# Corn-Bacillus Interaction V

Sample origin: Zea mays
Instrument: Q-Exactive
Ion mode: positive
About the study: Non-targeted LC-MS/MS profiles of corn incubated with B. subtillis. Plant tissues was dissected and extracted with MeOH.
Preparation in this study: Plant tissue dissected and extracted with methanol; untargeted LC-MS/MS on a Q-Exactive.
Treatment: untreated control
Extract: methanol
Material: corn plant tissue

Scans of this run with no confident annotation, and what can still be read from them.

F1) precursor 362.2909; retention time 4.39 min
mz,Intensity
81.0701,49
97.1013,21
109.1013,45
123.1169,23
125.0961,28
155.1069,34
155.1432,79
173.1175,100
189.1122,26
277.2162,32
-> Tentatively the lipid FA 19:1;O3 (C19H36O5, [M+NH4]+). (p = 0.68).
Peak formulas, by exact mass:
- 277.2162 = C18H29O2+ loss of CH11NO3
- 189.1122 = C9H17O4+
- 173.1175 = C9H17O3+
- 155.1432 = C10H19O+
- 155.1069 = C9H15O2+
- 125.0961 = C8H13O+
- 123.1169 = C9H15+
- 109.1013 = C8H13+
- 97.1013 = C7H13+
- 81.0701 = C6H9+

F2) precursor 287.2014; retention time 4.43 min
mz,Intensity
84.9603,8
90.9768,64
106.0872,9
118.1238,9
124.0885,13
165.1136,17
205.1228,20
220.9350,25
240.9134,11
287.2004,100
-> Ion formula C19H27O2+; adduct and structure open. A better scan would help confirm this.

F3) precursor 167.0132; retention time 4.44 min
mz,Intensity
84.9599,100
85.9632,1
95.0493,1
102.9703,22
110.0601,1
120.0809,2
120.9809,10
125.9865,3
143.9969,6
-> Likely inorganic or metal-containing ion. (p = 0.80)

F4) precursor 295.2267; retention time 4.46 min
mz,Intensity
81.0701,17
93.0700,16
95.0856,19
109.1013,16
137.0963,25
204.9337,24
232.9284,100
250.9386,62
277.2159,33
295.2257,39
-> Ion formula probably C18H31O3+.

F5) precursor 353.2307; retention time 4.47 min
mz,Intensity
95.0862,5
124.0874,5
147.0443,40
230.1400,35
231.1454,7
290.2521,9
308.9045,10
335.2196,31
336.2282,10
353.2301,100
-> Ion formula probably C18H34NaO5+.

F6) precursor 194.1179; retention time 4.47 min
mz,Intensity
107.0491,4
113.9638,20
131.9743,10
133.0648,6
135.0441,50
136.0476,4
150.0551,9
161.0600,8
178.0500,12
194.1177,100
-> Ion C11H16NO2+, likely [M+H]+ of C11H15NO2; structure open. (p = 0.72).
Peak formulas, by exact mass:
- 194.1177 = precursor
- 150.0551 = C8H8NO2+ loss of C3H8
- 135.0441 = C8H7O2+ loss of C3H9N
- 133.0648 = C9H9O+ loss of C2H7NO
- 107.0491 = C7H7O+ loss of C4H9NO

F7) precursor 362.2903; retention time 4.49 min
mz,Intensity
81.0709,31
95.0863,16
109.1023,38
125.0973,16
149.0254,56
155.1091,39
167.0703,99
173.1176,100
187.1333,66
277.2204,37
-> Probably FA 19:1;O3, C19H36O5, as [M+NH4]+. (p = 0.74).
Peak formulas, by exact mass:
- 187.1333 = C10H19O3+
- 173.1176 = C9H17O3+
- 167.0703 = C9H11O3+
- 109.1023 = C8H13+
- 95.0863 = C7H11+
- 81.0709 = C6H9+

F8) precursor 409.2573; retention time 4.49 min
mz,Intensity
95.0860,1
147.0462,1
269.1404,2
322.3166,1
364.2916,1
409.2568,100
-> Ion formula probably C23H37O6+. A better scan would help confirm this.

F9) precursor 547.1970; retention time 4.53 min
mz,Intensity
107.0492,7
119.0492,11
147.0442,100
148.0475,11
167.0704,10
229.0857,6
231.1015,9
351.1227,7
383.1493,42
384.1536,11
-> Ion C31H31O9+, likely [M+H]+ of C31H30O9; structure open. (p = 0.75).
Peak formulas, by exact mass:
- 383.1493 = C22H23O6+
- 351.1227 = C21H19O5+
- 231.1015 = C14H15O3+
- 229.0857 = C14H13O3+
- 167.0704 = C9H11O3+
- 147.0442 = C9H7O2+
- 119.0492 = C8H7O+
- 107.0492 = C7H7O+

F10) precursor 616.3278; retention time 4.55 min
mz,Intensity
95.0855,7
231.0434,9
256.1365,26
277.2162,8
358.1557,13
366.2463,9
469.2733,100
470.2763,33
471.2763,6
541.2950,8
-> Fragments with one fitting formula: 95.0855 C7H11+.

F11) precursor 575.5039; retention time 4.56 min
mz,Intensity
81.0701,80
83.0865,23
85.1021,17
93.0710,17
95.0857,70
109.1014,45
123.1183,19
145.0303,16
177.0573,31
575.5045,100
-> Fragments with one fitting formula: 109.1014 C8H13+, 95.0857 C7H11+, 85.1021 C6H13+, 83.0865 C6H11+, 81.0701 C6H9+.

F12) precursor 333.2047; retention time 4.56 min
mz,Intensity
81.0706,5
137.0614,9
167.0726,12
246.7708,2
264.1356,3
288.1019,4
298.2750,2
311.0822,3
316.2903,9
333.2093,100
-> Fragments with one fitting formula: 81.0706 C6H9+.

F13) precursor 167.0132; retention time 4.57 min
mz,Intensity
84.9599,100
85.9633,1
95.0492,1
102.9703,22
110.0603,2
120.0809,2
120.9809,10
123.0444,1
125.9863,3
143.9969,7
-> Likely inorganic or metal-containing ion. (p = 0.80)

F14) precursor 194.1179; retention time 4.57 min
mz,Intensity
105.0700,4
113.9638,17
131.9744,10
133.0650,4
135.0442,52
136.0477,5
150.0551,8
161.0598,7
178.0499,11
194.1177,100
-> Ion C11H16NO2+, likely [M+H]+ of C11H15NO2; structure open. (p = 0.73).
Peak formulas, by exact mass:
- 194.1177 = precursor
- 150.0551 = C8H8NO2+ loss of C3H8
- 135.0442 = C8H7O2+ loss of C3H9N
- 133.0650 = C9H9O+ loss of C2H7NO
- 105.0700 = C8H9+ loss of C3H7NO2

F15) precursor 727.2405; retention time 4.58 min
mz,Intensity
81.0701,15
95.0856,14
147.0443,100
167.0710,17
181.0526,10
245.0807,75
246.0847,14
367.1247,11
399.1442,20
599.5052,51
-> Ion C40H39O13+, likely [M+H]+ of C40H38O13; structure open. (p = 0.72).
Structure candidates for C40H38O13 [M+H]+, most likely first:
- COc1cc(C2OC(c3cc(OC)c(O)c(OC)c3)C(COC(=O)C=Cc3ccc(O)cc3)C2COC(=O)C=Cc2ccc(O)cc2)cc(C=O)c1O (0.10)
- something else (0.90)
Peak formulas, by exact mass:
- 399.1442 = C22H23O7+
- 367.1247 = C14H23O11+
- 245.0807 = C14H13O4+
- 167.0710 = C9H11O3+
- 147.0443 = C9H7O2+
- 95.0856 = C7H11+
- 81.0701 = C6H9+

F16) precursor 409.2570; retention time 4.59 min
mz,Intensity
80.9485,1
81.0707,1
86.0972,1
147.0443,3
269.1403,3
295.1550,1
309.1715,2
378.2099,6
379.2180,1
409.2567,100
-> Fragments with one fitting formula: 86.0972 C5H12N+, 81.0707 C6H9+.

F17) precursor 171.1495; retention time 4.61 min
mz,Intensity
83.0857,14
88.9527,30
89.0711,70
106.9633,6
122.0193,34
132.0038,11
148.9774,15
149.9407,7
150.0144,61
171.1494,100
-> Ion formula probably C9H19N2O+. The call may need more than this one scan.

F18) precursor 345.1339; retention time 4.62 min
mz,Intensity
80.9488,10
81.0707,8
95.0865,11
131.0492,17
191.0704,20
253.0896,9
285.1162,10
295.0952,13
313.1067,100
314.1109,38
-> Ion formula C19H21O6+; adduct and structure open. A better scan would help confirm this. (p = 0.97).
Peak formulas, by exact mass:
- 313.1067 = C18H17O5+ loss of CH4O
- 295.0952 = C18H15O4+ loss of CH6O2
- 191.0704 = C11H11O3+
- 131.0492 = C9H7O+
- 95.0865 = C7H11+
- 81.0707 = C6H9+

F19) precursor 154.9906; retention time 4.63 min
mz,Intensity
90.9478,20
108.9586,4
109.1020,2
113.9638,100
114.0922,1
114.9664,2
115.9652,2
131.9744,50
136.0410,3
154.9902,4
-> Likely inorganic or metal-containing ion. (p = 0.80)

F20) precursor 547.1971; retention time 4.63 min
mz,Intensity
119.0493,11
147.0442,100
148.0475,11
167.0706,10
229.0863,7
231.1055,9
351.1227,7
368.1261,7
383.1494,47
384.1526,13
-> Ion C31H31O9+, likely [M+H]+ of C31H30O9; structure open. (p = 0.74).
Peak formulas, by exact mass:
- 383.1494 = C22H23O6+
- 351.1227 = C21H19O5+
- 229.0863 = C14H13O3+
- 167.0706 = C9H11O3+
- 147.0442 = C9H7O2+
- 119.0493 = C8H7O+

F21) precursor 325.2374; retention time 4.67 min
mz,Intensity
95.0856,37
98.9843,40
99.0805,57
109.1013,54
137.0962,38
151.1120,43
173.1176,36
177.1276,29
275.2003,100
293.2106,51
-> Tentatively the lipid FA 18:3;O2 methyl ester (C19H32O4, [M+H]+). (p = 0.51).
Peak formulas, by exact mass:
- 293.2106 = C18H29O3+ loss of CH4O
- 275.2003 = C18H27O2+ loss of CH6O2
- 177.1276 = C12H17O+
- 173.1176 = C9H17O3+
- 151.1120 = C10H15O+
- 137.0962 = C9H13O+
- 109.1013 = C8H13+
- 99.0805 = C6H11O+
- 95.0856 = C7H11+

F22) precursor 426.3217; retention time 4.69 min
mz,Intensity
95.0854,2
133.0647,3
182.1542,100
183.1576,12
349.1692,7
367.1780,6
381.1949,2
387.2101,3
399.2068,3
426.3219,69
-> Ion formula probably C24H44NO5+. This ion alone may not settle the call. (p = 0.59).
Peak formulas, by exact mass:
- 426.3219 = precursor
- 182.1542 = C11H20NO+

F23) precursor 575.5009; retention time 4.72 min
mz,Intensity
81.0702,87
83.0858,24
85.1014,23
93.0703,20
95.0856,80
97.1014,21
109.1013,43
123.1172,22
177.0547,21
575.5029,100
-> Tentative formulas, best first: C37H67O4+ 0.16. Fragments with one fitting formula: 123.1172 C9H15+, 109.1013 C8H13+, 97.1014 C7H13+, 95.0856 C7H11+, 93.0703 C7H9+, 85.1014 C6H13+, 83.0858 C6H11+, 81.0702 C6H9+.

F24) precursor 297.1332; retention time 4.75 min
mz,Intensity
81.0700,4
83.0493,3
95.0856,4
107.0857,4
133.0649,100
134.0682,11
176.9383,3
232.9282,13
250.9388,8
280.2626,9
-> Ion C15H21O6+, likely [M+H]+ of C15H20O6; structure open. (p = 0.85).
Peak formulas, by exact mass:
- 133.0649 = C9H9O+
- 95.0856 = C7H11+

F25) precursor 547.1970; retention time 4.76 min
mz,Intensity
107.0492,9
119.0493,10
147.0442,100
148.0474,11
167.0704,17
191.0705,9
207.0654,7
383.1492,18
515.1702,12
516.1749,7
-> Ion C31H31O9+, likely [M+H]+ of C31H30O9; structure open. (p = 0.72).
Peak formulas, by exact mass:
- 515.1702 = C30H27O8+ loss of CH4O
- 383.1492 = C22H23O6+
- 207.0654 = C11H11O4+
- 191.0705 = C11H11O3+
- 167.0704 = C9H11O3+
- 147.0442 = C9H7O2+
- 119.0493 = C8H7O+
- 107.0492 = C7H7O+

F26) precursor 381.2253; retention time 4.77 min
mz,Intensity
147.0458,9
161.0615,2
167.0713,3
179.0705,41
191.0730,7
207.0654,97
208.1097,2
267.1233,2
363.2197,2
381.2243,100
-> Ion formula probably C19H34NaO6+. This ion alone may not settle the call.

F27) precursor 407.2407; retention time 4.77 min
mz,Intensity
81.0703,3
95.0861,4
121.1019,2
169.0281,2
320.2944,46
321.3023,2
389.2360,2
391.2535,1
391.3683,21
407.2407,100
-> Ion formula probably C21H36NaO6+. A better scan would help confirm this.

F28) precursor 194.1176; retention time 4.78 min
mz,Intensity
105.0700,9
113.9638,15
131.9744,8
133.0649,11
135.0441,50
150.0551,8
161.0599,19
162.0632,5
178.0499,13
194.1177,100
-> Ion C11H16NO2+, likely [M+H]+ of C11H15NO2; structure open. (p = 0.70).
Peak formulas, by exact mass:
- 194.1177 = precursor
- 150.0551 = C8H8NO2+ loss of C3H8
- 135.0441 = C8H7O2+ loss of C3H9N
- 133.0649 = C9H9O+ loss of C2H7NO
- 105.0700 = C8H9+ loss of C3H7NO2

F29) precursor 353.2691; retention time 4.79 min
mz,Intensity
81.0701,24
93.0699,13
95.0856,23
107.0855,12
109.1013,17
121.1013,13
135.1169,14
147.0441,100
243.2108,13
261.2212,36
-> Ion C21H37O4+, likely [M+H]+ of C21H36O4; structure open. (p = 0.94).
Peak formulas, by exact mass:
- 261.2212 = C18H29O+ loss of C3H8O3
- 243.2108 = C18H27+
- 147.0441 = C9H7O2+
- 135.1169 = C10H15+
- 121.1013 = C9H13+
- 109.1013 = C8H13+
- 107.0855 = C8H11+
- 95.0856 = C7H11+
- 93.0699 = C7H9+
- 81.0701 = C6H9+

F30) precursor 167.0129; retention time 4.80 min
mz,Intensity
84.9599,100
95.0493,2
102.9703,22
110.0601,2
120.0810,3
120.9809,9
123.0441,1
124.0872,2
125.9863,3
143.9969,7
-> Probably not a sample metabolite as such: calcium adduct ion, CaC5H7N2O2+. (p = 0.89)

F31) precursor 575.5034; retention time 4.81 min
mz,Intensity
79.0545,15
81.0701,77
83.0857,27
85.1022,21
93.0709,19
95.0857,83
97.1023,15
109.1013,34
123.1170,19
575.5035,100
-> Tentative formulas, best first: C37H67O4+ 0.59. If right, neutral C37H66O4, [M+H]+. Assuming C37H67O4+: main product ions: 123.1170 C9H15+, 109.1013 C8H13+, 95.0857 C7H11+, 93.0709 C7H9+, 85.1022 C6H13+, 83.0857 C6H11+, 81.0701 C6H9+, 79.0545 C6H7+.

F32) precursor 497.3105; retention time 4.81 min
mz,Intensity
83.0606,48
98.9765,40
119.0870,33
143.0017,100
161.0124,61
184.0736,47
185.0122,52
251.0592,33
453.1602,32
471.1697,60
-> Fragments with one fitting formula: 83.0606 C4H7N2+.

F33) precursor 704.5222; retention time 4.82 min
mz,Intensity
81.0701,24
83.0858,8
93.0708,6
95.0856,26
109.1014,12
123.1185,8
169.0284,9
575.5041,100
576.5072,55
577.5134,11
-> Ion C38H75NO8P+, likely [M+NH4]+ of C38H71O8P; structure open. (p = 0.97).
Structure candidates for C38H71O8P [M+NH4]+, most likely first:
- CCCCCC=CCC=CCCCCCCCC(=O)OC(COC(=O)CCCCCCCCCCCCCCC)COP(=O)(O)OC (0.30)
- CCCCCC=CCC=CCCCCCCCC(=O)OCC(COP(=O)(O)OC)OC(=O)CCCCCCCCCCCCCCC (in silico) (0.04)
- something else (0.66)
Peak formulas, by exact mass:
- 575.5041 = C37H67O4+
- 109.1014 = C8H13+
- 95.0856 = C7H11+
- 93.0708 = C7H9+
- 83.0858 = C6H11+
- 81.0701 = C6H9+

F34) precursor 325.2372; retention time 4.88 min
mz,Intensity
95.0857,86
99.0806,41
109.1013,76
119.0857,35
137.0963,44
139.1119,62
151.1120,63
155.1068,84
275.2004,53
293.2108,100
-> Tentatively the lipid FA 18:3;O2 methyl ester (C19H32O4, [M+H]+). (p = 0.51).
Peak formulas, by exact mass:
- 293.2108 = C18H29O3+ loss of CH4O
- 275.2004 = C18H27O2+ loss of CH6O2
- 155.1068 = C9H15O2+
- 151.1120 = C10H15O+
- 139.1119 = C9H15O+
- 137.0963 = C9H13O+
- 119.0857 = C9H11+
- 109.1013 = C8H13+
- 99.0806 = C6H11O+
- 95.0857 = C7H11+
